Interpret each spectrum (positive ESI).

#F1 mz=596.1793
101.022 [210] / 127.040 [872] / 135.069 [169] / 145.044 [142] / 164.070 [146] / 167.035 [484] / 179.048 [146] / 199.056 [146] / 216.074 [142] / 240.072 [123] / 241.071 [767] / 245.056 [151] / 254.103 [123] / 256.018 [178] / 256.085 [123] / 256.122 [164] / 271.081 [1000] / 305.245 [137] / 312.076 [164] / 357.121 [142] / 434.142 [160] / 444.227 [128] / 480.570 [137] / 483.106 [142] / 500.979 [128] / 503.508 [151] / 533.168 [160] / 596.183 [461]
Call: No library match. No formula scored well. Eluted at 84 s.

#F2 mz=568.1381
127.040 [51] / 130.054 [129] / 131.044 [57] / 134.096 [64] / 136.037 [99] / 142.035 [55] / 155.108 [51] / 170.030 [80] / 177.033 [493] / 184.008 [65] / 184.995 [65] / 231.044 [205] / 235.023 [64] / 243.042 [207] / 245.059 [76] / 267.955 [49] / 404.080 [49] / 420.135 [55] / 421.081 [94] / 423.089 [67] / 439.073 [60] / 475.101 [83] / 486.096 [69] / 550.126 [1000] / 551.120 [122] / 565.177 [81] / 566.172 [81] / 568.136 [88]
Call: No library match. Tentative formulas, best first: C28H27NO10P+ (score 0.59, explains 87%); C21H32NO13P2+ (score 0.29, explains 87%). Top candidate: [M+H]+ of C28H26NO10P. Assuming C28H27NO10P+: assigned ions: 550.126 C28H25NO9P+, 486.096 C23H21NO9P+, 439.073 C26H16O5P+, 423.089 C26H15O6+, 404.080 C22H14NO7+, 243.042 C10H12O5P+, 170.030 C3H8NO7+, 155.108 C9H15O2+, 142.035 C2H8NO6+, 134.096 C9H12N+, 127.040 C6H7O3+. Losses from the precursor: H2O to 550.126. Eluted at 74 s.

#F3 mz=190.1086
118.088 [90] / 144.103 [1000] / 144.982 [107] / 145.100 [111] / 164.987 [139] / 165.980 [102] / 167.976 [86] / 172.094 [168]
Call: Ion formula probably C8H16NO4+. Another ion of the same compound would help confirm this. Eluted at 195 s.
Peak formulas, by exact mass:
- 144.103 C7H14NO2+ (loss of CH2O2)
- 118.088 C5H12NO2+ (loss of C3H4O2)

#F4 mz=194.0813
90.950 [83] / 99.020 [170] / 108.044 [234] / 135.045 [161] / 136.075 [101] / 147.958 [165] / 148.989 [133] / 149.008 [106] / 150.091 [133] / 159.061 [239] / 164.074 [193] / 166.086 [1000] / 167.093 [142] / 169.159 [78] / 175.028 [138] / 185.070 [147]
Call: Ion formula probably C10H12NO3+. Eluted at 207 s.
Peak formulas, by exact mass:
- 166.086 C9H12NO2+ (loss of CO)
- 150.091 C9H12NO+ (loss of CO2)
- 136.075 C8H10NO+ (loss of C2H2O2)
- 135.045 C8H7O2+ (loss of C2H5NO)
- 108.044 C6H6NO+ (loss of C4H6O2)

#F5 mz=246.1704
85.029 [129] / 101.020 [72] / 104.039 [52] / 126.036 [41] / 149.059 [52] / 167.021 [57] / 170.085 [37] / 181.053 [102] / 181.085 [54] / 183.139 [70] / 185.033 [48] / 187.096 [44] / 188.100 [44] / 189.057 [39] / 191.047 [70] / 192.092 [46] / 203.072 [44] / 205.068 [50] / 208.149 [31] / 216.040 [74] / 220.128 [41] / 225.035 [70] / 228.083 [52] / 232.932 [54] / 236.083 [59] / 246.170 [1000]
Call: Ion formula probably C12H24NO4+. Eluted at 193 s.

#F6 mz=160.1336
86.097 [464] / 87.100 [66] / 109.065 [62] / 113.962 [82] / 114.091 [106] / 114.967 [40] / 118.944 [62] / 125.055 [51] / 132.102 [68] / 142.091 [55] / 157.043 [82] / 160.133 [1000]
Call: Ion formula C8H18NO2+; adduct and structure open. This scan alone may not settle the call. Eluted at 204 s.
Peak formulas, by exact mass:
- 160.133 C8H18NO2+ (precursor)
- 132.102 C6H14NO2+ (loss of C2H4)
- 114.091 C6H12NO+ (loss of C2H6O)
- 86.097 C5H12N+ (loss of C3H6O2)

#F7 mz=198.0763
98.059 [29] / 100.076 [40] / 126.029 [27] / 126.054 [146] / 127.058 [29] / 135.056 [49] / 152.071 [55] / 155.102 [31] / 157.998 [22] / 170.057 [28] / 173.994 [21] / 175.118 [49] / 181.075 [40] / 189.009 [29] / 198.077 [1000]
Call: C9H12NO4+; most likely C9H11NO4 as [M+H]+. No structure assigned. Eluted at 37 s.

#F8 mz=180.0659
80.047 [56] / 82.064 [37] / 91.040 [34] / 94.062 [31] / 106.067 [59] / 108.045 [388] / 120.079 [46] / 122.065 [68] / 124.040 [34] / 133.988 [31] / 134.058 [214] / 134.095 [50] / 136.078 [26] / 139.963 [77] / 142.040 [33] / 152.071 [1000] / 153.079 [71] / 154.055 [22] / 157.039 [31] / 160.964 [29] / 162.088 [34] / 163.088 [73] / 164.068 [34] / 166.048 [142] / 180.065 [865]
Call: Ion formula C9H10NO3+; adduct and structure open. This scan alone may not settle the call. Eluted at 182 s.
Peak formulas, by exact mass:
- 180.065 C9H10NO3+ (precursor)
- 152.071 C8H10NO2+ (loss of CO)
- 108.045 C6H6NO+ (loss of C3H4O2)

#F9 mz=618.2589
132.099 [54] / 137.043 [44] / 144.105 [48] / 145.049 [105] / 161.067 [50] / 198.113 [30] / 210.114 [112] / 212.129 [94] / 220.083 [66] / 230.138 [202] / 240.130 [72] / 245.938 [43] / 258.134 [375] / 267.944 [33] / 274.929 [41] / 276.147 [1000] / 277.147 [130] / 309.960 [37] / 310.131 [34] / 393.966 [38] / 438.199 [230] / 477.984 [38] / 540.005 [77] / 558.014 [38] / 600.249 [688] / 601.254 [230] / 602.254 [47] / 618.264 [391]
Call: C24H44NO17+; most likely C24H43NO17 as [M+H]+. No structure assigned. Eluted at 41 s.
Peak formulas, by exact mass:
- 618.264 C24H44NO17+ (precursor)
- 600.249 C24H42NO16+ (loss of H2O)
- 438.199 C18H32NO11+
- 276.147 C12H22NO6+
- 258.134 C12H20NO5+
- 245.938 C2NO13+
- 230.138 C11H20NO4+
- 220.083 C8H14NO6+
- 212.129 C11H18NO3+
- 210.114 C11H16NO3+
- 145.049 C6H9O4+
- 137.043 C4H9O5+

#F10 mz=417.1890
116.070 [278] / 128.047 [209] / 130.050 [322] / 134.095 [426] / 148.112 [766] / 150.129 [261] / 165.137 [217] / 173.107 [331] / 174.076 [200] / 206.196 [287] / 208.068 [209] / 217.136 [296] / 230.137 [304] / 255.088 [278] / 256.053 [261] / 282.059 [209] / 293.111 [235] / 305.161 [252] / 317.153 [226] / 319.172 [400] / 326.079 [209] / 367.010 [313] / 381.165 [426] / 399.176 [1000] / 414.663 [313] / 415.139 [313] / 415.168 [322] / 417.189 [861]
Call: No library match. No formula scored well. Small ions: 150.129 C10H16N+, 130.050 C5H8NO3+, 116.070 C5H10NO2+. Eluted at 86 s.

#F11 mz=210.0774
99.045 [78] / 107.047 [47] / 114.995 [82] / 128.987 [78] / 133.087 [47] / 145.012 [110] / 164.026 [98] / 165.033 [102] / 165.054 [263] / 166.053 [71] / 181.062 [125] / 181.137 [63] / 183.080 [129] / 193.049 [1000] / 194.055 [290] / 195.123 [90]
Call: Ion formula probably C10H12NO4+. Eluted at 217 s.
Peak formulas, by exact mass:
- 193.049 C10H9O4+ (loss of NH3)
- 165.054 C9H9O3+ (loss of CH3NO)
- 99.045 C5H7O2+

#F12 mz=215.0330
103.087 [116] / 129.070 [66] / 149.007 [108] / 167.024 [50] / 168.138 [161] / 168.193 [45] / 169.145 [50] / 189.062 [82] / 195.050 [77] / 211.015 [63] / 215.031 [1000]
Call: Ion formula probably C10H8NaO4+. Another ion of the same compound would help confirm this. Eluted at 215 s.

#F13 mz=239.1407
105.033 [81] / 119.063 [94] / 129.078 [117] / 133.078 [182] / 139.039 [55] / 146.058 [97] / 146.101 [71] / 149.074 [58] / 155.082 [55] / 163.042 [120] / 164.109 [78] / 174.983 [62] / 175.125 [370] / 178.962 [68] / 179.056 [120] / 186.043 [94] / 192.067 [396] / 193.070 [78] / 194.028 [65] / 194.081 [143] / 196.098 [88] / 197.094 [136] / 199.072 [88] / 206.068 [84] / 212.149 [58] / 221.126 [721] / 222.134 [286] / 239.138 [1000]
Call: Ion formula C12H19N2O3+; adduct and structure open. This scan alone may not settle the call. Some main peaks are unassigned, so the spectrum may be mixed. Eluted at 214 s.

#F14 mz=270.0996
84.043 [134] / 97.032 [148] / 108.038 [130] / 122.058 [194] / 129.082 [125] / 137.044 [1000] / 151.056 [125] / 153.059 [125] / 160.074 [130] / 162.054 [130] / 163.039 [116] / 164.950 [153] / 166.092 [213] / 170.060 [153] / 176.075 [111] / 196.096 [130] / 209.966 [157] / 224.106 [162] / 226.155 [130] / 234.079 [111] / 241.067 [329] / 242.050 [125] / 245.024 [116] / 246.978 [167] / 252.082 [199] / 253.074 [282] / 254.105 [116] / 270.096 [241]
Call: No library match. No formula scored well. Losses from the precursor: NH3 to 253.074, 2 H2O to 234.079. Eluted at 47 s.

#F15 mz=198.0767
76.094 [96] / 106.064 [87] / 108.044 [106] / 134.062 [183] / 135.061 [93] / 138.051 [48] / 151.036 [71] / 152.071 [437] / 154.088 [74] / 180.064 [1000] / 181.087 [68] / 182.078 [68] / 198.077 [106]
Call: Ion formula C9H12NO4+; adduct and structure open. Another ion of the same compound would help confirm this. Eluted at 179 s.

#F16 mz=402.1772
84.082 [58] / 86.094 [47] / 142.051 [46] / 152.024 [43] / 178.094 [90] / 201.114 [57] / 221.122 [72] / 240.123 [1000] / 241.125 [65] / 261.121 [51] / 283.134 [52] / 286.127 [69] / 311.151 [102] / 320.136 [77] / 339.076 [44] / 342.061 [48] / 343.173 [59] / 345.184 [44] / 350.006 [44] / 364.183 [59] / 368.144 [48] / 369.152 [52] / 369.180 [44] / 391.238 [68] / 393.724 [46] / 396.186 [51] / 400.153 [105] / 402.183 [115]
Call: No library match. No formula scored well. Losses from the precursor: C6H10O5 to 240.123. Small ions: 84.082 C5H10N+. Eluted at 199 s.

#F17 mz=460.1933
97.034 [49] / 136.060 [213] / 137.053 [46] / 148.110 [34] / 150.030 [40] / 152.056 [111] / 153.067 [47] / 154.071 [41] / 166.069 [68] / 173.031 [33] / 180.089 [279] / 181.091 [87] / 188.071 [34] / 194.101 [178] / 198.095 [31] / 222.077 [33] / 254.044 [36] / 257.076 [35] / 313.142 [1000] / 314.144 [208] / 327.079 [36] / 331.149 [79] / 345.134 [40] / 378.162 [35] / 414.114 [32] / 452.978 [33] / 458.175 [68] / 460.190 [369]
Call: [M+H]+ of C20H25N7O6, probably 5-methyltetrahydrofolic acid, CN1c2c(nc(N)[nH]c2=O)NCC1CNc1ccc(C(=O)NC(CCC(=O)O)C(=O)O)cc1. Eluted at 183 s.
Peak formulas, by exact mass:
- 460.190 C20H26N7O6+ (precursor)
- 180.089 C7H10N5O+
- 153.067 C7H9N2O2+
- 136.060 C4H10NO4+
Structure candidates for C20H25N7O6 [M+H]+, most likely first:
- 0.88 5-methyltetrahydrofolic acid, CN1c2c(nc(N)[nH]c2=O)NCC1CNc1ccc(C(=O)NC(CCC(=O)O)C(=O)O)cc1
- 0.12 something else

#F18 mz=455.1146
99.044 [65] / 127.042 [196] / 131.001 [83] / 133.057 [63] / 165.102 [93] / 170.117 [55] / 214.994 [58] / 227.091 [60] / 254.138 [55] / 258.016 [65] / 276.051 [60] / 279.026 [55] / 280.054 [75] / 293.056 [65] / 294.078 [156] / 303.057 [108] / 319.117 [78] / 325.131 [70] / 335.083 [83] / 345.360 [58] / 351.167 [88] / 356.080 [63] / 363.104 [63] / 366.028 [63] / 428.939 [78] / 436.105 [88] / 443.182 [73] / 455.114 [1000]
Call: Ion formula probably C18H24NaO12+. Another ion of the same compound would help confirm this. Eluted at 64 s.

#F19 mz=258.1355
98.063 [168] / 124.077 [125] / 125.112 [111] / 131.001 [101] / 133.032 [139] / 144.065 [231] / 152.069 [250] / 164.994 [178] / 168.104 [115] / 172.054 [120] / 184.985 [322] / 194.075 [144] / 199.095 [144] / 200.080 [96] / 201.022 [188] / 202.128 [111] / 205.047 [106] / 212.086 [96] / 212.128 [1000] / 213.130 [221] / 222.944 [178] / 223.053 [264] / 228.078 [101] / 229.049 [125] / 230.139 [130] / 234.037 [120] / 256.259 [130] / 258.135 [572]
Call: Ion formula probably C12H20NO5+. This scan alone may not settle the call. Some main peaks are unassigned, so the spectrum may be mixed. Eluted at 215 s.

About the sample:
Source: Mus musculus
Instrument: Bruker impact HD (Q-TOF)
Sample: material: maternal liver; time: embryonic day 17.5
Data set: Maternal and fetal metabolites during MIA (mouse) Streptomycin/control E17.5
